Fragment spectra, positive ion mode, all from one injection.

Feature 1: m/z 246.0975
strong (>30%): 246.097 [precursor]
medium (5-30%): 210.076 [C10H12NO4+ loss of 2 H2O] 200.092 [C9H14NO4+ loss of CH2O2] 182.081 [C9H12NO3+ loss of CH2O2 + H2O] 154.086 [C8H12NO2+ loss of C2H4O4] 152.071 [C8H10NO2+ loss of C2H6O4]
weak (<5%): 198.076 [C9H12NO4+ loss of CH4O2] 168.066 [C8H10NO3+ loss of C2H6O3] 146.081 [C6H12NO3+] 136.076 [C8H10NO+]
Annotation: Tentatively Mycosporine glycine, COC1=C(NCC(=O)O)CC(O)(CO)CC1=O (C10H15NO6, [M+H]+). Likely class: Carboxylic acids and derivatives. Confidence 0.53. tR 0.9 min.
Ranked candidates for C10H15NO6 [M+H]+: Mycosporine glycine, COC1=C(NCC(=O)O)CC(O)(CO)CC1=O 0.53; something else 0.47

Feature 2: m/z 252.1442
strong (>30%): 252.144 [precursor] 104.107 [C5H14NO+]
medium (5-30%): 234.097 229.066 162.078 [C6H12NO4+ loss of C4H10O2] 142.050 132.102 [C6H14NO2+] 86.097 [C5H12N+] 74.061 [C3H8NO+] 60.045 [C2H6NO+]
Annotation: C10H22NO6+; most likely C10H22NO6 as [M]+. No structure assigned. Confidence 0.81. tR 0.7 min.
Ranked candidates for C10H22NO6 [M]+: C[N+](C)(C)CCOC(=O)C(O)C(O)C(O)CO (in silico) 0.16; something else 0.84

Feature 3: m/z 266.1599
strong (>30%): 266.160 [precursor]
medium (5-30%): 103.039 [C4H7O3+] 73.029 [C3H5O2+] 57.034 [C3H5O+]
weak (<5%): 175.060 147.065 [C6H11O4+] 104.107 [C5H14NO+] 101.060 [C5H9O2+] 75.045 [C3H7O2+] 60.082 [C3H10N+]
Annotation: C11H24NO6+; most likely C11H24NO6 as [M]+. No structure assigned. This scan alone may not settle the call. Confidence 0.81. tR 0.7 min.

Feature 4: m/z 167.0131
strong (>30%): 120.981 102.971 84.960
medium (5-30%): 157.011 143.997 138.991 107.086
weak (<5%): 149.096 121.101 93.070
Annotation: Likely inorganic or metal-containing ion. Confidence 0.80. tR 0.8 min.

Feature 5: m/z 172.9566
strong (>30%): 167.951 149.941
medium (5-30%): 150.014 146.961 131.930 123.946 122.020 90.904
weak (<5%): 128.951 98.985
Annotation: Likely inorganic or metal-containing ion. Confidence 0.80. tR 0.8 min.

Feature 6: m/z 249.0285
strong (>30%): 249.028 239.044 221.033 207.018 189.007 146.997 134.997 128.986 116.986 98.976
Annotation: Reads as calcium adduct ion (CaC7H13O7+). Confidence 0.84. tR 0.8 min.

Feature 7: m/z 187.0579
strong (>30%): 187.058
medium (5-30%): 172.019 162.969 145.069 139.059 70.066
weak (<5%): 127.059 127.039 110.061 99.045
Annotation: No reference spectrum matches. Formula: undetermined. Small ions: 110.061 C6H8NO+. tR 0.9 min.

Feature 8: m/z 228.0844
strong (>30%): 228.085 [precursor]
medium (5-30%): 210.112 210.074 [C8H13NNaO4+ loss of H2O] 168.102 150.091 126.055 [C6H8NO2+] 122.097
weak (<5%): 182.117 168.064 [C6H11NNaO3+ loss of C2H4O2] 88.040 [C3H6NO2+]
Annotation: C8H15NNaO5+; most likely C8H15NO5 as [M+Na]+. No structure assigned. Confidence 0.74. tR 0.8 min.

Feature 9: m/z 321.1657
strong (>30%): 321.166 [precursor]
medium (5-30%): 303.155 285.144 [C13H21N2O5+ loss of 2 H2O] 235.107 194.081 [C10H12NO3+] 134.060 [C8H8NO+] 128.071 [C6H10NO2+] 126.055 [C6H8NO2+] 116.071 [C5H10NO2+] 98.060 [C5H8NO+]
Annotation: C13H25N2O7+; most likely C13H24N2O7 as [M+H]+. No structure assigned. Confidence 0.92. tR 0.9 min.

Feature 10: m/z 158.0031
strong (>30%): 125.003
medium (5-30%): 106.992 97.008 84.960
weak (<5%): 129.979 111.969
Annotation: Reads as calcium adduct ion (CaC6H4N3+). Confidence 0.67. tR 0.8 min.

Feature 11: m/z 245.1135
strong (>30%): 245.114 [precursor]
medium (5-30%): 230.090 [C9H14N2O5+•] 227.103 [C10H15N2O4+ loss of H2O] 213.123 186.100 185.091 138.055 [C7H8NO2+] 110.061 [C6H8NO+] 72.081 [C4H10N+] 70.066 [C4H8N+]
Annotation: Ion formula probably C10H17N2O5+. Confidence 0.78. tR 0.9 min.

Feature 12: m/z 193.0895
strong (>30%): 131.070 [C6H11O3+ loss of C2H6S]
medium (5-30%): 193.086 113.060 [C6H9O2+ loss of C2H8OS] 103.039 [C4H7O3+ loss of C4H10S] 99.044 [C5H7O2+ loss of C3H10OS] 71.050 [C4H7O+] 65.039 [C5H5+] 61.029 [C2H5O2+] 57.034 [C3H5O+]
weak (<5%): 71.013
Annotation: C8H17O3S+; most likely C8H17O3S as [M]+. No structure assigned. Confidence 0.85. tR 0.7 min.
Ranked candidates for C8H17O3S [M]+: COC(=O)CC(O)CC[S+](C)C (in silico) 0.19; something else 0.81

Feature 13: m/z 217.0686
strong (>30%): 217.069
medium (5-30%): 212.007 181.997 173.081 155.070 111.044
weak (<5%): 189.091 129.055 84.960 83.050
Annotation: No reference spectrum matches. Formula: undetermined. tR 0.8 min.

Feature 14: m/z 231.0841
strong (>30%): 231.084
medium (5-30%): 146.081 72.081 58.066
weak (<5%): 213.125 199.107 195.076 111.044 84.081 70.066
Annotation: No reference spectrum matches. Formula: undetermined. Small ions: 84.081 C5H10N+, 72.081 C4H10N+, 70.066 C4H8N+. Often a marker: 70.066 (proline immonium); isomers are possible. tR 0.7 min.

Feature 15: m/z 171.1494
strong (>30%): 171.150 [precursor] 89.071 [C3H9N2O+ loss of C6H10] 72.045 [C3H6NO+ loss of C6H13N]
medium (5-30%): 148.018 147.945 111.044 97.029 97.008 83.086 [C6H11+ loss of C3H8N2O] 55.055 [C4H7+]
Annotation: C9H19N2O+; most likely C9H18N2O as [M+H]+. No structure assigned. Confidence 0.88. tR 0.8 min.
Ranked candidates for C9H18N2O [M+H]+: 3-Cyclohexyl-1,1-dimethylurea, CN(C)C(=O)NC1CCCCC1 0.34; something else 0.66

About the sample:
Source given for the study: environmental samples
Method: laboratory 7
Material: algae extract 5% in marine DOM
Extract: PPL solid-phase extraction
Dataset: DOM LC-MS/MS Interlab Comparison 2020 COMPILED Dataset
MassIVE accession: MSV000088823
